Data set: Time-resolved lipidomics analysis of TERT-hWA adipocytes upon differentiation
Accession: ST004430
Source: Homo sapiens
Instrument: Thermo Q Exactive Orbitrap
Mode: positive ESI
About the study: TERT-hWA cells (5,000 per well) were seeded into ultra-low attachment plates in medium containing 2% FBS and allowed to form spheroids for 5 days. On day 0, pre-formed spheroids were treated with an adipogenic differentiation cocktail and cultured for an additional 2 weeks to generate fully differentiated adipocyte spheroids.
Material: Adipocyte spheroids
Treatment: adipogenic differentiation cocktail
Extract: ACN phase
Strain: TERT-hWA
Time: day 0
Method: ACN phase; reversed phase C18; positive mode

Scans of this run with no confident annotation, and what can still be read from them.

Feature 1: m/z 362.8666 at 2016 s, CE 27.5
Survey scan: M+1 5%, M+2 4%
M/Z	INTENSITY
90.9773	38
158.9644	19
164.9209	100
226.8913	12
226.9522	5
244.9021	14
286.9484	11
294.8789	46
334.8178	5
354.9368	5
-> Likely inorganic or metal-containing ion. Estimated probability 0.80.

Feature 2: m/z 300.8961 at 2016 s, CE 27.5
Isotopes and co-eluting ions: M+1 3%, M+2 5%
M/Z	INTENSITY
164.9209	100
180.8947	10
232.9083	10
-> Likely inorganic or metal-containing ion. Estimated probability 0.80.

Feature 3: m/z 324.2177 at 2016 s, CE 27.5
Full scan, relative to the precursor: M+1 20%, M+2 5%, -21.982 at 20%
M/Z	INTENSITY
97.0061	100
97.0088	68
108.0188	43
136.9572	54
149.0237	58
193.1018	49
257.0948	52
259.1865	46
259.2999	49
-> Tentative composition C18H30NO4+. This scan alone may not settle the call. Some main peaks are unassigned, so the spectrum may be mixed.

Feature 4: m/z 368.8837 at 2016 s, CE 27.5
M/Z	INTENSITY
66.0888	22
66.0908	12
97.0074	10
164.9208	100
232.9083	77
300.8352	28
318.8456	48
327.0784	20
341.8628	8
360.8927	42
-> Likely inorganic or metal-containing ion. Estimated probability 0.80. The spectrum may be mixed.

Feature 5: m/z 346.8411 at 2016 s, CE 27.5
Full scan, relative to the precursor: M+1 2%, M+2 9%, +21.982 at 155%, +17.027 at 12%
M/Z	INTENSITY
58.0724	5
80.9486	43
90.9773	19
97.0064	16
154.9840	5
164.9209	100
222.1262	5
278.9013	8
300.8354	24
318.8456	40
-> Likely inorganic or metal-containing ion. Estimated probability 0.80.

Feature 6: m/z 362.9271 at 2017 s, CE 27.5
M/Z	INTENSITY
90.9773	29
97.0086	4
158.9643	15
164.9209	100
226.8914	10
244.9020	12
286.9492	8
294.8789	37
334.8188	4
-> Likely inorganic or metal-containing ion. Estimated probability 0.80. The spectrum may be mixed.

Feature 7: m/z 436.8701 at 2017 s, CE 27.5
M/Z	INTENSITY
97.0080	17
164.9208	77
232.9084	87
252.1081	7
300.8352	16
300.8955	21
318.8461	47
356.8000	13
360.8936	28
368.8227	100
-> Likely inorganic or metal-containing ion. Estimated probability 0.80. The spectrum may be mixed.

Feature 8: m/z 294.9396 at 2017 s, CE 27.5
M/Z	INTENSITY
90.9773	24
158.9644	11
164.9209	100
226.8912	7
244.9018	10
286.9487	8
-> Likely inorganic or metal-containing ion. This scan alone may not settle the call. Estimated probability 0.78. The spectrum may be mixed.

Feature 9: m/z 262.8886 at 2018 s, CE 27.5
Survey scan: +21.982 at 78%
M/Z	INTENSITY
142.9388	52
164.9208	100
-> Likely inorganic or metal-containing ion. Estimated probability 0.80.

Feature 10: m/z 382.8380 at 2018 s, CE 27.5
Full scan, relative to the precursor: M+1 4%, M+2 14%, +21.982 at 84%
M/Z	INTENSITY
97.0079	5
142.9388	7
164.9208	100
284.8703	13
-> Likely inorganic or metal-containing ion. Estimated probability 0.80.

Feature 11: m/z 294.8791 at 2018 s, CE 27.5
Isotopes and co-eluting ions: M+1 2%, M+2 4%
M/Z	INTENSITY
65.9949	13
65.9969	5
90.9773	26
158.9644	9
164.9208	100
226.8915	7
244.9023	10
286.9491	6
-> Likely inorganic or metal-containing ion. Estimated probability 0.80.

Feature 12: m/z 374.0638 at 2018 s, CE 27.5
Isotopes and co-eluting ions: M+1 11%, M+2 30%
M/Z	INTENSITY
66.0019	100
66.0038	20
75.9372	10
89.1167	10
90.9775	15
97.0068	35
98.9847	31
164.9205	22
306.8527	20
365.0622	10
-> Likely inorganic or metal-containing ion. This scan alone may not settle the call. Estimated probability 0.78.

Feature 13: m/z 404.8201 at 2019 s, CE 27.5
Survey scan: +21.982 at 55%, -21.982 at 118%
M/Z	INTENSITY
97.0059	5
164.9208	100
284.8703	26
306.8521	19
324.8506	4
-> Likely inorganic or metal-containing ion. Estimated probability 0.80.

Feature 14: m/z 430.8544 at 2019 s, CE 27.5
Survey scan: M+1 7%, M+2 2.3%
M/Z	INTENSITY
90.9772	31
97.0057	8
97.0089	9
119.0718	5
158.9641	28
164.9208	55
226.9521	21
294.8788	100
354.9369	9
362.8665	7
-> Likely inorganic or metal-containing ion. Estimated probability 0.80.

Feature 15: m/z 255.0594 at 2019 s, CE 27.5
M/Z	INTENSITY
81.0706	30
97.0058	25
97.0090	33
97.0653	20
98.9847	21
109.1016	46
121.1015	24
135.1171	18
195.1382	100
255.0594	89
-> Not annotated. The spectrum may be mixed.

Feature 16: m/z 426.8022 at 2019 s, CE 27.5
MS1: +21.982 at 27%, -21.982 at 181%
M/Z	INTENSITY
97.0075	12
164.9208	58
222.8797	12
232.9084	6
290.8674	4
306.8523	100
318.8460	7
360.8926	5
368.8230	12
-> Likely inorganic or metal-containing ion. Estimated probability 0.80.

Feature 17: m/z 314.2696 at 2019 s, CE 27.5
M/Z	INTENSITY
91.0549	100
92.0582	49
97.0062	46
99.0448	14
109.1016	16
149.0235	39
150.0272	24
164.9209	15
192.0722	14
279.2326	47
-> Precursor loses H2O + NH3 to 279.2326. Tentatively the lipid FA 18:2;O (C18H32O3, [M+NH4]+). The spectrum may be mixed.

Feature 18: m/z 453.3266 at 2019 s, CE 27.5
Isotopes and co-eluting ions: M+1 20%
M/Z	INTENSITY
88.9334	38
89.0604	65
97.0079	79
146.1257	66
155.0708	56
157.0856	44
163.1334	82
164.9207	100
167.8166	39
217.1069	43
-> Composition C22H46NO8+; not identified further. What was isolated is the M+1 isotope of that ion.

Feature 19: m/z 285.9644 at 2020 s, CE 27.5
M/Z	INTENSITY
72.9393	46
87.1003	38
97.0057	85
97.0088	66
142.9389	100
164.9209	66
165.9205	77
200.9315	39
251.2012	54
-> Likely inorganic or metal-containing ion. Estimated probability 0.80. The spectrum may be mixed.

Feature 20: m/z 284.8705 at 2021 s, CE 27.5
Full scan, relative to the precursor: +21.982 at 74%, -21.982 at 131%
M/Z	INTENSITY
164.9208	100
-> Likely inorganic or metal-containing ion. Estimated probability 0.65.

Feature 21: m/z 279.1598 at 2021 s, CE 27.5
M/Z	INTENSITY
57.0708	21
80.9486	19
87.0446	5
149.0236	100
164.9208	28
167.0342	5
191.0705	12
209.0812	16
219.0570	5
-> Tentative composition C16H23O4+. Class: Benzene and substituted derivatives. Estimated probability 0.79. The spectrum may be mixed.
Possible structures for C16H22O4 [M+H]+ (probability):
Diisobutyl phthalate, CC(C)COC(=O)c1ccccc1C(=O)OCC(C)C 15%
not listed 85%

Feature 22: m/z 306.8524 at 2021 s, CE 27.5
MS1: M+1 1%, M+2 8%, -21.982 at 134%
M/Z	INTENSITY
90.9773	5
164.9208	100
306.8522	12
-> Likely inorganic or metal-containing ion. Estimated probability 0.80.

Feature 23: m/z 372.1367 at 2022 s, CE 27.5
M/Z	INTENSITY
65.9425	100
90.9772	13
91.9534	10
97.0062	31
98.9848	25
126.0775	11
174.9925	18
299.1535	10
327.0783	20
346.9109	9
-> No confident match or formula. The spectrum may be mixed.

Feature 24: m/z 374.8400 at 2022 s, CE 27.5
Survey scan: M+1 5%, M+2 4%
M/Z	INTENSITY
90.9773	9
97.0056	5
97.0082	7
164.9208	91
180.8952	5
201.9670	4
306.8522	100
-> Likely inorganic or metal-containing ion. Estimated probability 0.80.

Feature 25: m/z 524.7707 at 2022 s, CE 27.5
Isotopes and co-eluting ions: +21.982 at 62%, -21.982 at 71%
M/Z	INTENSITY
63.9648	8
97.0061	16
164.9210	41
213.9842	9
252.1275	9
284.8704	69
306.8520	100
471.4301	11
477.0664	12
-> Likely inorganic or metal-containing ion. Estimated probability 0.80.

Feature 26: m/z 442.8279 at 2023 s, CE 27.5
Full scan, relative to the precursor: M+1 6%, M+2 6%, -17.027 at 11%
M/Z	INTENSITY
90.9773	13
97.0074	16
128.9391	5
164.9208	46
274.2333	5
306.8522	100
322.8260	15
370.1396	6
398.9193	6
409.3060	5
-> Likely inorganic or metal-containing ion. Estimated probability 0.80.

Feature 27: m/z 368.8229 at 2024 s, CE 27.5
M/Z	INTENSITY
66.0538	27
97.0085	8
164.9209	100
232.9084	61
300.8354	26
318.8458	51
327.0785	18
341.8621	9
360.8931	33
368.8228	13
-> Likely inorganic or metal-containing ion. Estimated probability 0.80. The spectrum may be mixed.

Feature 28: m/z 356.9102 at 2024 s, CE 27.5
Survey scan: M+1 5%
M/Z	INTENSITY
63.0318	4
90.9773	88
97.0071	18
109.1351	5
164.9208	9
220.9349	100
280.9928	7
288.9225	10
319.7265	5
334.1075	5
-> Likely inorganic or metal-containing ion. This scan alone may not settle the call. Estimated probability 0.78.

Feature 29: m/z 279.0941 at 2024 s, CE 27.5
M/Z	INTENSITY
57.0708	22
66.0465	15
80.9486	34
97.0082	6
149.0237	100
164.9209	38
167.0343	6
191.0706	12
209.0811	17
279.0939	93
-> Tentative composition C18H16OP+. Some main peaks are unassigned, so the spectrum may be mixed. The spectrum may be mixed.

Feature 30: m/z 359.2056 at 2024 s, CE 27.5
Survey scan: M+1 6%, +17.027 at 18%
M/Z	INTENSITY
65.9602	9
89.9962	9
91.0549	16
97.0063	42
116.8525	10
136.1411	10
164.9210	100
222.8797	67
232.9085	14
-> Tentative composition C21H28NO4+. What was isolated is the M+1 isotope of that ion.

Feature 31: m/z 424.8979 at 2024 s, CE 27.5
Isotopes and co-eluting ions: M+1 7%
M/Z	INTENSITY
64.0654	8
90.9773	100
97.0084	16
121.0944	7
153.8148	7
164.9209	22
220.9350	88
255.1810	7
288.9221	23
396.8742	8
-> Likely inorganic or metal-containing ion. This scan alone may not settle the call. Estimated probability 0.78.

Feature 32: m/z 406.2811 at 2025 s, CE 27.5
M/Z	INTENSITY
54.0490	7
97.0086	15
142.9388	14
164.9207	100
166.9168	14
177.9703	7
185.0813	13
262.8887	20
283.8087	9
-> Tentative composition C20H40NO7+. This spectrum alone may not be enough to confirm it. Some main peaks are unassigned, so the spectrum may be mixed. The spectrum may be mixed.

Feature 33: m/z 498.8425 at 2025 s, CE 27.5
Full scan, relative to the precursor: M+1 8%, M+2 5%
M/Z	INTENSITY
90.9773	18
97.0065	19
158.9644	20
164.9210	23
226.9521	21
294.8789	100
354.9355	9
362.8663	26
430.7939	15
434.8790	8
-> Likely inorganic or metal-containing ion. Estimated probability 0.80.

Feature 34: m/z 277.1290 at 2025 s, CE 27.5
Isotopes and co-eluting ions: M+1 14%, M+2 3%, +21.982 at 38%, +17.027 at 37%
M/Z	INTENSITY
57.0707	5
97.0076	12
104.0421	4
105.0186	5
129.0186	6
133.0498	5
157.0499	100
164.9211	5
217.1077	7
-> Likely Triethyl citrate, CCOC(=O)CC(O)(CC(=O)OCC)C(=O)OCC (C12H20O7, [M+H]+). Class: Carboxylic acids and derivatives. Estimated probability 0.84.
Possible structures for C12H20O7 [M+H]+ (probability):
Triethyl citrate, CCOC(=O)CC(O)(CC(=O)OCC)C(=O)OCC 84%
not listed 16%
